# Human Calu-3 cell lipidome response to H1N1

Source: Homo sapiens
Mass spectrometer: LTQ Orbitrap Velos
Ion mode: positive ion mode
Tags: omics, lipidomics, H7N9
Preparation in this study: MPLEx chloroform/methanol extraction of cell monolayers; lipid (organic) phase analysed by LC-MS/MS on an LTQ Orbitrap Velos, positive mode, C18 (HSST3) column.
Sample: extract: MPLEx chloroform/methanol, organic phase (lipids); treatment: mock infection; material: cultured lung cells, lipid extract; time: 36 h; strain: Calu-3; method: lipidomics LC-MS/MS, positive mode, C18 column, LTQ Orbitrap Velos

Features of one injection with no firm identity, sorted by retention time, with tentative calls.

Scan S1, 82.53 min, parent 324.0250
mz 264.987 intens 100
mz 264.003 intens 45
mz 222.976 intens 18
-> Likely inorganic or metal-containing ion. A better scan would help confirm this. Estimated probability 0.78.

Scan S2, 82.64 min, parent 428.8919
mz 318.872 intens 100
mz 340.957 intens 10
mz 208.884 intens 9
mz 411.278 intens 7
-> Composition C9H16Cl6O4P+; not identified further. A better scan would help confirm this. Some main peaks are unassigned, so the spectrum may be mixed.

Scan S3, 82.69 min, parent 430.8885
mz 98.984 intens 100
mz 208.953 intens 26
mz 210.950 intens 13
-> Likely inorganic or metal-containing ion. Estimated probability 0.80.

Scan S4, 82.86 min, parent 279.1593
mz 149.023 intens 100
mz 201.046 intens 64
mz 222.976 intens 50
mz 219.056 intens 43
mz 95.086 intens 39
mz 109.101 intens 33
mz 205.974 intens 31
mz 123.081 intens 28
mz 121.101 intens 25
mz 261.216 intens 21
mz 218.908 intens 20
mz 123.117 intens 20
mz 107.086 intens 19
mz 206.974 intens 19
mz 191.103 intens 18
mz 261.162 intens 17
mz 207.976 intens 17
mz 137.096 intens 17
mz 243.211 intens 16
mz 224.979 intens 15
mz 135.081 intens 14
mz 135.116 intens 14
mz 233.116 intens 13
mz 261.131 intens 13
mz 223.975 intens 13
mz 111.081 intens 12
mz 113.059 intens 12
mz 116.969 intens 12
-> Composition C16H23O4+; not identified further.

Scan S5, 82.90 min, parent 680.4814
mz 624.467 intens 100 C40H65O3P+•
mz 663.487 intens 29
mz 620.052 intens 26
mz 594.423 intens 15
mz 662.742 intens 14
mz 661.971 intens 14
mz 507.542 intens 13
mz 652.648 intens 12
mz 609.249 intens 10
mz 664.431 intens 10
mz 517.673 intens 10
mz 337.113 intens 10
mz 651.721 intens 9
mz 582.661 intens 7
mz 634.473 intens 7
mz 473.285 intens 7
mz 429.139 intens 7
mz 648.795 intens 6
mz 216.120 intens 6
mz 397.243 intens 6
mz 618.517 intens 6
mz 608.620 intens 5
mz 466.282 intens 5
mz 464.191 intens 5
mz 639.015 intens 5
mz 590.241 intens 4
mz 341.307 intens 4
mz 180.134 intens 4
-> Tentative composition C42H67NO4P+. This ion alone may not settle the call. Estimated probability 0.73.

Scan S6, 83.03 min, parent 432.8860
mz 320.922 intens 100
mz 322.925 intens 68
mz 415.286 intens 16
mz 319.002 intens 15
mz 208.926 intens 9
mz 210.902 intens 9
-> Likely inorganic or metal-containing ion. Estimated probability 0.80.

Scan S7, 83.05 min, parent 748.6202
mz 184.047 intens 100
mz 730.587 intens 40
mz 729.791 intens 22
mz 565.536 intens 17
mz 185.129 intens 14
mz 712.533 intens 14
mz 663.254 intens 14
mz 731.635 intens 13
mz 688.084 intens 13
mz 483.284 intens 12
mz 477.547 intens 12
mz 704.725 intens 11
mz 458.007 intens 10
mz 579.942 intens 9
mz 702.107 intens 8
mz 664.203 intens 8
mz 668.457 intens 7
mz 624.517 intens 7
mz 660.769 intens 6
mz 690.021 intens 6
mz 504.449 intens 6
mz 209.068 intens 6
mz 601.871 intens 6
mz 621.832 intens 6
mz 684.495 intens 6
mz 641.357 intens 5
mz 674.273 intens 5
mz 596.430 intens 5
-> Tentative composition C42H87NO7P+.

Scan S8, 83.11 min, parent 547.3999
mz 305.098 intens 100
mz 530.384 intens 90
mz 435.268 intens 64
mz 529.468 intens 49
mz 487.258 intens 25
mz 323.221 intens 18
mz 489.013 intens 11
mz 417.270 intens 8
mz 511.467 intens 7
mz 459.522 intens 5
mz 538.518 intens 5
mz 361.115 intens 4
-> Composition C33H55O6+; not identified further. A better scan would help confirm this. Some main peaks are unassigned, so the spectrum may be mixed.
